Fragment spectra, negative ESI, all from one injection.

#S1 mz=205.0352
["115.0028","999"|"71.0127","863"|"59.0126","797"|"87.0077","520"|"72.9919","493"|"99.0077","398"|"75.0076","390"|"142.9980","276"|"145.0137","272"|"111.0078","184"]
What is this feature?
Ion formula probably C7H9O7-. The call may need more than this one scan. CE 27.5.

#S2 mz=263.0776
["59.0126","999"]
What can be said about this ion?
C10H15O8-; most likely C10H16O8 as [M-H]-. No structure assigned. CE 27.5.

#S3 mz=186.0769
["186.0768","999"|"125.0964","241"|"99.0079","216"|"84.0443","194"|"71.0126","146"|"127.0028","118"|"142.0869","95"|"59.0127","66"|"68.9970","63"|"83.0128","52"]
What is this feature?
Ion formula probably C8H12NO4-. CE 27.5.

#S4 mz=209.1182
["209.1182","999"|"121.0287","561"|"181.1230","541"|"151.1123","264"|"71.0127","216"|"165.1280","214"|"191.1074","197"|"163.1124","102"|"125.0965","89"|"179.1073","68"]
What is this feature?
Ion formula probably C12H17O3-. The call may need more than this one scan. CE 27.5.
Peak formulas, by exact mass: 121.0287 = C7H5O2- (C5H12O lost); 125.0965 = C8H13O- (C4H4O2 lost); 151.1123 = C10H15O- (C2H2O2 lost); 163.1124 = C11H15O- (CH2O2 lost); 165.1280 = C11H17O- (CO2 lost); 179.1073 = C11H15O2- (CH2O lost); 181.1230 = C11H17O2- (CO lost); 191.1074 = C12H15O2- (H2O lost); 209.1182 = C12H17O3- (precursor)

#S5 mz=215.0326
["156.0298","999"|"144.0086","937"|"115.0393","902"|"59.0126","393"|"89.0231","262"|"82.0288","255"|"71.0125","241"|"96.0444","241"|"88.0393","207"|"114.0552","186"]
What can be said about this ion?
No formula scored well. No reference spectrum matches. CE 27.5.

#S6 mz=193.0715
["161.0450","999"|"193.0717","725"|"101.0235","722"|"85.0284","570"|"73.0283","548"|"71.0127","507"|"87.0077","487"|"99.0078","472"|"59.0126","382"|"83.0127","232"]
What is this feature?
Ion formula probably C7H13O6-. The call may need more than this one scan. CE 27.5.

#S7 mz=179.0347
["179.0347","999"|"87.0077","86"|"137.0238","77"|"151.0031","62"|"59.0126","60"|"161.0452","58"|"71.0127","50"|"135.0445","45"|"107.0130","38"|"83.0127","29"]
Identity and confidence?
Ion formula probably C9H7O4-. The call may need more than this one scan. CE 27.5.

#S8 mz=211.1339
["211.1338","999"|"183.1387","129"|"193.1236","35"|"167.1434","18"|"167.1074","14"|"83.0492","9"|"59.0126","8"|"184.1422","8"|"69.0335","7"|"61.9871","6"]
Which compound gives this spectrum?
Ion formula probably C12H19O3-. The call may need more than this one scan. CE 27.5.
Peak formulas, by exact mass: 167.1074 = C10H15O2- (C2H4O lost); 167.1434 = C11H19O- (CO2 lost); 183.1387 = C11H19O2- (CO lost); 193.1236 = C12H17O2- (H2O lost); 211.1338 = C12H19O3- (precursor)

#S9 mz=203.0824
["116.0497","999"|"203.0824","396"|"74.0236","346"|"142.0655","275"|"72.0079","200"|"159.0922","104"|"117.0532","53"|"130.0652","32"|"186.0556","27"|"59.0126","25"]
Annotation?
Tentatively Tryptophan, NC(Cc1c[nH]c2ccccc12)C(=O)O (C11H12N2O2, [M-H]-). The call may need more than this one scan. CE 27.5.
Peak formulas, by exact mass: 116.0497 = C8H6N- (C3H5NO2 lost); 142.0655 = C10H8N- (CH3NO2 lost); 159.0922 = C10H11N2- (CO2 lost); 203.0824 = C11H11N2O2- (precursor)
Chance of each structure for C11H12N2O2 [M-H]-: Tryptophan, NC(Cc1c[nH]c2ccccc12)C(=O)O, p=0.57; other, p=0.43

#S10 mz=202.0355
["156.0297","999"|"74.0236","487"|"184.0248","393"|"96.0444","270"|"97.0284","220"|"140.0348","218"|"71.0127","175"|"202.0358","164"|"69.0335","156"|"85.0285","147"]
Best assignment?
Ion formula probably C7H8NO6-. The call may need more than this one scan. CE 27.5.

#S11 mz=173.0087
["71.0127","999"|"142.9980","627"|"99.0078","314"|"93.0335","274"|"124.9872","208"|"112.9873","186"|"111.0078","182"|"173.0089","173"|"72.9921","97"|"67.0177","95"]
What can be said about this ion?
The ion is C6H5O6-. CE 27.5.

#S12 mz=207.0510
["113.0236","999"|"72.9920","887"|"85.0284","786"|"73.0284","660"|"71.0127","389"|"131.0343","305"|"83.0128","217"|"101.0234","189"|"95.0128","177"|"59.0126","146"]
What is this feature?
Ion formula probably C7H11O7-. The call may need more than this one scan. CE 27.5.

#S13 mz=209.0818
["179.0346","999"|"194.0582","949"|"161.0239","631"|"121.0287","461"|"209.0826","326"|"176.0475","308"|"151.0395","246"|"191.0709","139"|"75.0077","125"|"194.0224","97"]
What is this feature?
[M-H]- of C11H14O4, probably Sinapyl alcohol, COc1cc(C=CCO)cc(OC)c1O. Class: Phenols. CE 27.5.
Peak formulas, by exact mass: 121.0287 = C7H5O2- (C4H8O2 lost); 151.0395 = C8H7O3- (piece *c1cc(OC)c(O)c(OC)c1); 161.0239 = C9H5O3- (C2H8O lost); 176.0475 = C10H8O3-•; 179.0346 = C9H7O4- (C2H6 lost); 191.0709 = C11H11O3- (H2O lost); 194.0582 = C10H10O4-•; 209.0826 = C11H13O4- (precursor)
Chance of each structure for C11H14O4 [M-H]-: Sinapyl alcohol, COc1cc(C=CCO)cc(OC)c1O, p=0.79; other, p=0.21

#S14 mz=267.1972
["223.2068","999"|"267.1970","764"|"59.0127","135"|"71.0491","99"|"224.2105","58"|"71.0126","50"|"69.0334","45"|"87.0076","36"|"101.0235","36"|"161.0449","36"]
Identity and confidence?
Neutral losses: CO2 to 223.2068. Tentative formulas, best first: C16H27O3- (score 0.46, explains 29%). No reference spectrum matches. CE 27.5.

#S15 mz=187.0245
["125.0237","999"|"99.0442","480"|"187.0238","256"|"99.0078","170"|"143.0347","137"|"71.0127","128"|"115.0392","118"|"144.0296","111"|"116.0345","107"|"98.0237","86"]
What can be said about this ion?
Ion formula probably C7H7O6-. The call may need more than this one scan. CE 27.5.
Peak formulas, by exact mass: 115.0392 = C5H7O3- (C2O3 lost); 125.0237 = C6H5O3- (CH2O3 lost); 143.0347 = C6H7O4- (CO2 lost); 187.0238 = C7H7O6- (precursor)
Chance of each structure for C7H8O6 [M-H]-: Homoaconitic acid, O=C(O)C=C(CCC(=O)O)C(=O)O, p=0.22; but-2-ene-1,2,3-tricarboxylic acid, CC(C(=O)O)=C(CC(=O)O)C(=O)O, p=0.08; other, p=0.70

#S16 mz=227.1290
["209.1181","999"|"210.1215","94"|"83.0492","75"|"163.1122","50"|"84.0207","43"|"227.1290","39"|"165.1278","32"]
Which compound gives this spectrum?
Ion formula probably C12H19O4-. The call may need more than this one scan. CE 27.5.
Peak formulas, by exact mass: 163.1122 = C11H15O- (CH2O2 + H2O lost); 209.1181 = C12H17O3- (H2O lost); 227.1290 = C12H19O4- (precursor)

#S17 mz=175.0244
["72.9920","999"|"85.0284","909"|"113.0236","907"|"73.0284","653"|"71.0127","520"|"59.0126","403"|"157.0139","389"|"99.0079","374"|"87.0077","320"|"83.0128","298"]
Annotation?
Ion formula probably C6H7O6-. The call may need more than this one scan. CE 27.5.

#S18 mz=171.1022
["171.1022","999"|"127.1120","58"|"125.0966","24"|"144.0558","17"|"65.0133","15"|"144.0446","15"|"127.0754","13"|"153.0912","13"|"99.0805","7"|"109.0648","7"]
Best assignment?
Ion formula probably C9H15O3-. The call may need more than this one scan. CE 27.5.

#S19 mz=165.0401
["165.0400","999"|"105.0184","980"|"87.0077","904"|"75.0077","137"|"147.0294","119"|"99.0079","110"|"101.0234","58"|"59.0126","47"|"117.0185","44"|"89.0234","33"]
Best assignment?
Ion formula probably C5H9O6-. The call may need more than this one scan. CE 27.5.
Peak formulas, by exact mass: 99.0079 = C4H3O3- (CH6O3 lost); 105.0184 = C3H5O4- (C2H4O2 lost); 117.0185 = C4H5O4- (CH4O2 lost); 147.0294 = C5H7O5- (H2O lost); 165.0400 = C5H9O6- (precursor)

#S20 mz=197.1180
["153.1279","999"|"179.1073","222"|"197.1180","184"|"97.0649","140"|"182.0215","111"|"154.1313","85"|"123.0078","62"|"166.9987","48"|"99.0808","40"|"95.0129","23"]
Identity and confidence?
Ion formula probably C11H17O3-. The call may need more than this one scan. CE 27.5.
Peak formulas, by exact mass: 99.0808 = C6H11O- (C5H6O2 lost); 153.1279 = C10H17O- (CO2 lost); 179.1073 = C11H15O2- (H2O lost); 197.1180 = C11H17O3- (precursor)

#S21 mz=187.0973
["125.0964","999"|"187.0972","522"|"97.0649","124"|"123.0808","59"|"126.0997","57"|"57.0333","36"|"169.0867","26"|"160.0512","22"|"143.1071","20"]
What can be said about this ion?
Ion formula probably C9H15O4-. The call may need more than this one scan. CE 27.5.
Peak formulas, by exact mass: 123.0808 = C8H11O- (CH2O2 + H2O lost); 125.0964 = C8H13O- (CH2O3 lost); 187.0972 = C9H15O4- (precursor)
Chance of each structure for C9H16O4 [M-H]-: Azelaic acid, O=C(O)CCCCCCCC(=O)O, p=0.21; other, p=0.79

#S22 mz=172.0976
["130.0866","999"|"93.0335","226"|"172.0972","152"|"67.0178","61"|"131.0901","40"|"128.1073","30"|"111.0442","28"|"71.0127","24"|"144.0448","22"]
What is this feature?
C8H14NO3-; most likely C8H15NO3 as [M-H]-. No structure assigned. The call may need more than this one scan. CE 27.5.
Peak formulas, by exact mass: 130.0866 = C6H12NO2- (C2H2O lost); 172.0972 = C8H14NO3- (precursor)
Chance of each structure for C8H15NO3 [M-H]-: N-acetyl-l-leucine, CC(=O)NC(CC(C)C)C(=O)O, p=0.28; N-Acetyl-allo-isoleucine, CCC(C)C(NC(C)=O)C(=O)O, p=0.04; N-acetyl-d-norleucine, CCCCC(NC(C)=O)C(=O)O, p=0.03; other, p=0.65

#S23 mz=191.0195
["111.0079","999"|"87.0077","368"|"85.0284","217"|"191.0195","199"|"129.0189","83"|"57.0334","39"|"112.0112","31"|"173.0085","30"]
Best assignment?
Ion formula probably C6H7O7-. The call may need more than this one scan. CE 27.5.
Peak formulas, by exact mass: 111.0079 = C5H3O3- (CH4O4 lost); 129.0189 = C5H5O4- (CH2O3 lost); 191.0195 = C6H7O7- (precursor)
Chance of each structure for C6H8O7 [M-H]-: O=C1OC(C(O)CO)C(O)=C1OO, p=0.07; 5-[(1S)-1,2-dihydroxyethyl]-3,3-dihydroxyoxolane-2,4-dione, O=C1OC(C(O)CO)C(=O)C1(O)O, p=0.06; dehydroascorbate (bicyclic form), O=C1OC2C(O)COC2(O)C1(O)O, p=0.04; 5-[(1S)-1,2-dihydroxyethyl]-3,4,5-trihydroxyfuran-2-one, O=C1OC(O)(C(O)CO)C(O)=C1O, p=0.03; other, p=0.80

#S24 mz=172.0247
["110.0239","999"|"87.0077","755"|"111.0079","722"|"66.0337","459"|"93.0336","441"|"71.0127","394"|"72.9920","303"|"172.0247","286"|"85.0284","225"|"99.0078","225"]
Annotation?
No formula scored well. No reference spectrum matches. CE 27.5.

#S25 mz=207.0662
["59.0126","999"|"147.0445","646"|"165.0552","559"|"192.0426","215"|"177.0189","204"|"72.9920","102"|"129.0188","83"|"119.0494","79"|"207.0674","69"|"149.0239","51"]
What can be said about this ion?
Neutral losses: C2H2O to 165.0552, C2H4O2 to 147.0445. No formula scored well. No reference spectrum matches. CE 27.5.

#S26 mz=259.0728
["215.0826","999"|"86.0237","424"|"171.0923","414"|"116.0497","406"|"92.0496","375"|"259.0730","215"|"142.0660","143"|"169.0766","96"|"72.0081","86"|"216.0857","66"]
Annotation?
Neutral losses: CO2 to 215.0826. Fragments with one fitting formula: 171.0923 C11H11N2-, 142.0660 C10H8N-. No formula scored well. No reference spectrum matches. CE 27.5.

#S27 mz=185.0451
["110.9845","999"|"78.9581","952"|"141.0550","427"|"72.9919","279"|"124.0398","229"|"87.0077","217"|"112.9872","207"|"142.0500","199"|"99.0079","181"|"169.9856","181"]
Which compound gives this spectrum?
Ion formula probably C8H9O5-. Much of the strong signal is not assigned to this ion. CE 27.5.

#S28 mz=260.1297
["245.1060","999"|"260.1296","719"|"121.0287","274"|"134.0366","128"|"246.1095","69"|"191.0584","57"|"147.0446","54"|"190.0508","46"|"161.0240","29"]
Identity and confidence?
Tentative formulas, best first: C15H18NO3- (score 0.71, explains 52%). If right, neutral C15H19NO3, [M-H]-. Under C15H18NO3-: assigned ions: 190.0508 C10H8NO3-, 147.0446 C9H7O2-, 121.0287 C7H5O2-. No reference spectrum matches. CE 27.5.

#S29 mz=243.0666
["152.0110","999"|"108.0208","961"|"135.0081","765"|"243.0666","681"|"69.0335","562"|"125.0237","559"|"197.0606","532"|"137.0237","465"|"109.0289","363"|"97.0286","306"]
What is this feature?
Neutral losses: CH2O2 to 197.0606. No formula scored well. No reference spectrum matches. CE 27.5.

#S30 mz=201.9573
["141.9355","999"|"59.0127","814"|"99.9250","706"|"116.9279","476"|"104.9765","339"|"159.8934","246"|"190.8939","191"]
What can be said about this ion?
Reads as inorganic or metal-containing ion. CE 27.5.

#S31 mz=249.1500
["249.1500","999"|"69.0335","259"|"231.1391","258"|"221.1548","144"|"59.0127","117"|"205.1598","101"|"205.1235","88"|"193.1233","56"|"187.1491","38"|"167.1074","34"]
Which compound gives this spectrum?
C15H21O3-; most likely C15H22O3 as [M-H]-. No structure assigned. Class: Fatty Acyls. CE 27.5.
Peak formulas, by exact mass: 167.1074 = C10H15O2- (C5H6O lost); 187.1491 = C14H19- (CH2O3 lost); 193.1233 = C12H17O2- (C3H4O lost); 205.1235 = C13H17O2- (C2H4O lost); 205.1598 = C14H21O- (CO2 lost); 221.1548 = C14H21O2- (CO lost); 231.1391 = C15H19O2- (H2O lost); 249.1500 = C15H21O3- (precursor)

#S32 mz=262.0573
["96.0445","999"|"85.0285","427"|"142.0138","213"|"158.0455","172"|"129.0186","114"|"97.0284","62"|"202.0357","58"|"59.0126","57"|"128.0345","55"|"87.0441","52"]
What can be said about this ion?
No formula scored well. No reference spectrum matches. CE 27.5.

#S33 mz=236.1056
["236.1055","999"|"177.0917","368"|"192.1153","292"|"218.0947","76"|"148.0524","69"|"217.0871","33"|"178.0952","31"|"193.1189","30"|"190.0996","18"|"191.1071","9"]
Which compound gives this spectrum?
Neutral losses: H2O to 218.0947, CO2 to 192.1153. No formula scored well. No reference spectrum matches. CE 27.5.

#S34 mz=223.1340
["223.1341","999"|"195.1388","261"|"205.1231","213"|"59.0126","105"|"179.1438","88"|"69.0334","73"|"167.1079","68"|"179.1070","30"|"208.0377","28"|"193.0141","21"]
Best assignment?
Ion formula probably C13H19O3-. The call may need more than this one scan. CE 27.5.
Peak formulas, by exact mass: 167.1079 = C10H15O2- (C3H4O lost); 179.1070 = C11H15O2- (C2H4O lost); 179.1438 = C12H19O- (CO2 lost); 195.1388 = C12H19O2- (CO lost); 205.1231 = C13H17O2- (H2O lost); 223.1341 = C13H19O3- (precursor)

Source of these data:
Species named by the depositors: Ormosia hosiei
Acquired on: Q Exactive
Title: Reference metabolome of Ormosia hosiei, several tissues, redundant spectra removed
